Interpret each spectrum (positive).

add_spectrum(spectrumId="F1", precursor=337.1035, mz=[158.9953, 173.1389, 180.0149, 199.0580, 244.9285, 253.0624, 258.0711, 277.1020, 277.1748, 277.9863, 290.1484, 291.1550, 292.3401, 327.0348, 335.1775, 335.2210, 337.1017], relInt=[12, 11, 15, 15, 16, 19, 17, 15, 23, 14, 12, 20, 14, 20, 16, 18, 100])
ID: Ion formula probably C18H18NaO5+. This ion alone may not settle the call. Much of the strong signal is not assigned to this ion. Eluted at 3.8 min.

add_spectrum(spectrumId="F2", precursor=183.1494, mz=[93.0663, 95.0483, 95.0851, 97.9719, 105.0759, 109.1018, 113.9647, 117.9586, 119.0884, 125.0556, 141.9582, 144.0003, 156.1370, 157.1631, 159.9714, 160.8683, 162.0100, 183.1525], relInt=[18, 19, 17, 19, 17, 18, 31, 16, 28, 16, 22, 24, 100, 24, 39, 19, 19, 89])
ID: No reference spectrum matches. Formula: undetermined. Low-mass fragments fit 109.1018 C8H13+, 95.0851 C7H11+. Eluted at 3.8 min.

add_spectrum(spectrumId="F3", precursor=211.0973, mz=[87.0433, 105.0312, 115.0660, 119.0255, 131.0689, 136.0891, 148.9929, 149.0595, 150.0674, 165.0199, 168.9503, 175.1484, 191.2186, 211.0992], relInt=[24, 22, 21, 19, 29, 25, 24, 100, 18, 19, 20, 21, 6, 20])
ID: Ion formula probably C11H15O4+. Estimated probability 0.53. Eluted at 3.8 min.
Fragment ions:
  m/z 87.0433 C4H7O2+ (loss of C7H8O2)
  m/z 131.0689 C6H11O3+ (loss of C5H4O)
  m/z 136.0891 C9H12O+•
  m/z 149.0595 C9H9O2+ (loss of C2H6O2)
  m/z 150.0674 C9H10O2+•
Ranked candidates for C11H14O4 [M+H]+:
  2-(2-Hydroxyethoxy)ethyl benzoate, O=C(OCCOCCO)c1ccccc1 (0.46)
  other (0.54)

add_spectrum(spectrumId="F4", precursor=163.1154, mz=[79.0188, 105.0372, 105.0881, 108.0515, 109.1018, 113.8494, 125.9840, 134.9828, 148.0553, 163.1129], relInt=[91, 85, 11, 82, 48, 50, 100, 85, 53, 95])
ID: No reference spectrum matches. Formula: undetermined. Eluted at 3.9 min.

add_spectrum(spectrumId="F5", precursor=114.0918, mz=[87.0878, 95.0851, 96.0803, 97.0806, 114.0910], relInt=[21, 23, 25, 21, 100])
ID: Likely formula C6H11NO ([M+H]+, ion C6H12NO+). Eluted at 3.9 min.

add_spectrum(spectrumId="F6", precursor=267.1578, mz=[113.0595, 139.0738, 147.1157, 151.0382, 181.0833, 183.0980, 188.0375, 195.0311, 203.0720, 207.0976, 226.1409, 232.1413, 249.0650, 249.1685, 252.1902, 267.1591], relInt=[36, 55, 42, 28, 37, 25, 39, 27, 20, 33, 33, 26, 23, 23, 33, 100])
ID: Ion formula probably C15H23O4+. This scan alone may not settle the call. Much of the strong signal is not assigned to this ion. Eluted at 4.0 min.

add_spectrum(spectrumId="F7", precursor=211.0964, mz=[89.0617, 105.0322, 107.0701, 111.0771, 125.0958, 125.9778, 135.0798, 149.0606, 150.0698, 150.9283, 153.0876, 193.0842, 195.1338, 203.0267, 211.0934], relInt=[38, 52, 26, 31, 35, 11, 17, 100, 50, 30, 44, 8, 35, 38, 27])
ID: Ion formula probably C11H15O4+. Eluted at 4.1 min.

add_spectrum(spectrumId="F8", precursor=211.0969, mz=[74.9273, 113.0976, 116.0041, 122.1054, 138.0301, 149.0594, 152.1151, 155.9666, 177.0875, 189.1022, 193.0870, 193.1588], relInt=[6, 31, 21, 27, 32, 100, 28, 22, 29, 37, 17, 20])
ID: Ion formula probably C11H15O4+. Eluted at 4.1 min.

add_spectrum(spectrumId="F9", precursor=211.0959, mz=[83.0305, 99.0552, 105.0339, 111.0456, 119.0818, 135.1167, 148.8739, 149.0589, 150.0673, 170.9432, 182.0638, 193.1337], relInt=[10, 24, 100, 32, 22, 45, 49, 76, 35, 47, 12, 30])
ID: Ion formula probably C11H15O4+. Estimated probability 0.75. Eluted at 4.1 min.
Fragment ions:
  m/z 105.0339 C7H5O+ (loss of C4H10O3)
  m/z 149.0589 C9H9O2+ (loss of C2H6O2)
  m/z 150.0673 C9H10O2+•
Ranked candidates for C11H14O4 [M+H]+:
  2-(2-Hydroxyethoxy)ethyl benzoate, O=C(OCCOCCO)c1ccccc1 (0.38)
  2-(methoxymethoxy)ethyl benzoate, COCOCCOC(=O)c1ccccc1 (0.03)
  other (0.59)

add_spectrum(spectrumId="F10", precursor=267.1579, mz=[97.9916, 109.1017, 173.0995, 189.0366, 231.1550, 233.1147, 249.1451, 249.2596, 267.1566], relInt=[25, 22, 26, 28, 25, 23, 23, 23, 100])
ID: Ion formula probably C15H23O4+. This scan alone may not settle the call. Eluted at 4.1 min.

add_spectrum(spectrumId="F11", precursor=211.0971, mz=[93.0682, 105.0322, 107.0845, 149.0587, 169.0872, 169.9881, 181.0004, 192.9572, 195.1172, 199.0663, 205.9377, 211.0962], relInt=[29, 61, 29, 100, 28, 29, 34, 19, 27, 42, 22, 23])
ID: [M+H]+ of C11H14O4; best candidate, uncertain: 2-(2-Hydroxyethoxy)ethyl benzoate, O=C(OCCOCCO)c1ccccc1. Eluted at 4.2 min.

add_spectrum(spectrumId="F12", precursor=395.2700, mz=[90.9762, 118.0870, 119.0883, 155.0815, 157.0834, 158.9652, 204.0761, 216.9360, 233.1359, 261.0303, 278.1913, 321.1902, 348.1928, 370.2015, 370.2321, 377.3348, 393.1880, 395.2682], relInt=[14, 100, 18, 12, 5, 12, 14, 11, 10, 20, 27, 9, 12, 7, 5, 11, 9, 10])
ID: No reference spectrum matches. Formula candidates: C25H35N2O2+ 0.10. Low-mass fragments fit 118.0870 C5H12NO2+. Eluted at 4.2 min.

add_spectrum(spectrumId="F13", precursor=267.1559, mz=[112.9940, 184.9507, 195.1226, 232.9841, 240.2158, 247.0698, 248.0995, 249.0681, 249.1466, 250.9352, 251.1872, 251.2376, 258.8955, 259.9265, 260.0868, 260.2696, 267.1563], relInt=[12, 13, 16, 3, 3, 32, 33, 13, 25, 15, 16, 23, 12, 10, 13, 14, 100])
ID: Ion formula probably C13H24NaO4+. This scan alone may not settle the call. Much of the strong signal is not assigned to this ion. Eluted at 4.2 min.

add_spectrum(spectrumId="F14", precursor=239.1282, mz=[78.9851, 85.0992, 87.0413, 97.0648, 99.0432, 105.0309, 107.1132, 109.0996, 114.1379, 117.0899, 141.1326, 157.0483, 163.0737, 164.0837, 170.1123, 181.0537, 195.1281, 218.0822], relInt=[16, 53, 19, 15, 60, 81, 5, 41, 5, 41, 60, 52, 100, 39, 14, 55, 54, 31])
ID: Ion formula probably C13H19O4+. Much of the strong signal is not assigned to this ion. Eluted at 4.2 min.

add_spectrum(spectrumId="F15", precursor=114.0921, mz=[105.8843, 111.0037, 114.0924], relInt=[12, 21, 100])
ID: Ion formula probably C6H12NO+. This scan alone may not settle the call. Eluted at 4.3 min.

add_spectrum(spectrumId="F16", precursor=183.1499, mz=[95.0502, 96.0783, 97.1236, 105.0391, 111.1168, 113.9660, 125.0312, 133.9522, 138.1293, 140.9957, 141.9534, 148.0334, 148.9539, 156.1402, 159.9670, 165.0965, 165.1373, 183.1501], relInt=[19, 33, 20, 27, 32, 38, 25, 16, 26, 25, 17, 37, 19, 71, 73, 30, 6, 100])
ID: Composition C10H19N2O+; not identified further. This scan alone may not settle the call. Much of the strong signal is not assigned to this ion. Eluted at 4.3 min.

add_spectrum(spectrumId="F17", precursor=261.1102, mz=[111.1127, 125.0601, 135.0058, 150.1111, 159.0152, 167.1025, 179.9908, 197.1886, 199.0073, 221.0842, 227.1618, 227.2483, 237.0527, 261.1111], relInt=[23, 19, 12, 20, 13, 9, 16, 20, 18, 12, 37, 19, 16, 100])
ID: Ion formula probably C13H18NaO4+. This scan alone may not settle the call. Much of the strong signal is not assigned to this ion. Eluted at 4.4 min.

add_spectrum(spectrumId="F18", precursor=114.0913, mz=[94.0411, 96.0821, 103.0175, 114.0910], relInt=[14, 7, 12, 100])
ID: Ion formula probably C6H12NO+. This scan alone may not settle the call. Eluted at 4.4 min.

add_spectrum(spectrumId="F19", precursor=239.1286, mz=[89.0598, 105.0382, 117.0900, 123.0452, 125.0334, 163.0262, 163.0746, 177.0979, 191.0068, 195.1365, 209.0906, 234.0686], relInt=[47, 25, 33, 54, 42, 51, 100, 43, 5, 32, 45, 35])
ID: Likely formula C13H18O4 ([M+H]+, ion C13H19O4+). This scan alone may not settle the call. Estimated probability 0.89. Eluted at 4.4 min.
Fragment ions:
  m/z 89.0598 C4H9O2+ (loss of C9H10O2)
  m/z 117.0900 C6H13O2+ (loss of C7H6O2)
  m/z 123.0452 C7H7O2+ (loss of C6H12O2)
  m/z 163.0746 C10H11O2+ (loss of C3H8O2)
  m/z 195.1365 C12H19O2+ (loss of CO2)
Ranked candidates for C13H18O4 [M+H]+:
  1-(2-hydroxypropoxy)propan-2-yl benzoate, CC(O)COCC(C)OC(=O)c1ccccc1 (0.31)
  1-(1-hydroxypropan-2-yloxy)propan-2-yl benzoate, CC(CO)OCC(C)OC(=O)c1ccccc1 (0.06)
  other (0.63)

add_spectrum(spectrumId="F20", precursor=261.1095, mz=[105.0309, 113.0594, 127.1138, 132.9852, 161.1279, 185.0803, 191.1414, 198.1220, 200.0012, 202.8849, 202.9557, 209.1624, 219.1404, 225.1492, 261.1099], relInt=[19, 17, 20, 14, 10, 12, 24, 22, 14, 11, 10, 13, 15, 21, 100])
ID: Composition C13H18NaO4+; not identified further. This ion alone may not settle the call. Eluted at 4.4 min.

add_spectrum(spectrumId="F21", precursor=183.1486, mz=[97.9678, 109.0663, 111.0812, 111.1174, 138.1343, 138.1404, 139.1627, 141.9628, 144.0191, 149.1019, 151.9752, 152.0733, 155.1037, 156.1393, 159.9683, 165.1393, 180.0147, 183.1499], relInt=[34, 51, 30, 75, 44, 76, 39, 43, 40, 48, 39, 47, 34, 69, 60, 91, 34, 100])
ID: Ion formula probably C10H19N2O+. Eluted at 4.4 min.

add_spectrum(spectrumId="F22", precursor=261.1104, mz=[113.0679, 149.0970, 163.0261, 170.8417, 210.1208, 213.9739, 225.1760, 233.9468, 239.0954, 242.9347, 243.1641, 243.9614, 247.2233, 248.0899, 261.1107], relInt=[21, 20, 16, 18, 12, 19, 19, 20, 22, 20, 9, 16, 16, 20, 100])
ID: Ion formula probably C13H18NaO4+. This ion alone may not settle the call. Much of the strong signal is not assigned to this ion. Eluted at 4.4 min.

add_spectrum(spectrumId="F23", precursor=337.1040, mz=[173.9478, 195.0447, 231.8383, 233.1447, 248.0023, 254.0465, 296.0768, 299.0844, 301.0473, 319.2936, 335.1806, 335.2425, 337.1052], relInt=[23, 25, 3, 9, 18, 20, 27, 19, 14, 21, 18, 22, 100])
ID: Ion formula probably C18H18NaO5+. This ion alone may not settle the call. Much of the strong signal is not assigned to this ion. Eluted at 4.4 min.

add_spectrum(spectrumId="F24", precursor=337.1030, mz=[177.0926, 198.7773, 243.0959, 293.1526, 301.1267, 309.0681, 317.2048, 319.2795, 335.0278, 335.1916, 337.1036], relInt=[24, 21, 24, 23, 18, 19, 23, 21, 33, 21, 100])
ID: Ion formula probably C18H18NaO5+. This ion alone may not settle the call. Much of the strong signal is not assigned to this ion. Eluted at 4.4 min.

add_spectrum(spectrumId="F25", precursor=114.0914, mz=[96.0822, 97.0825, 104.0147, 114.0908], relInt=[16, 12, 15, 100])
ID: Composition C6H12NO+; not identified further. This scan alone may not settle the call. Eluted at 4.6 min.

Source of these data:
Species named by the depositors: Homo sapiens
Instrument: maXis
Preparation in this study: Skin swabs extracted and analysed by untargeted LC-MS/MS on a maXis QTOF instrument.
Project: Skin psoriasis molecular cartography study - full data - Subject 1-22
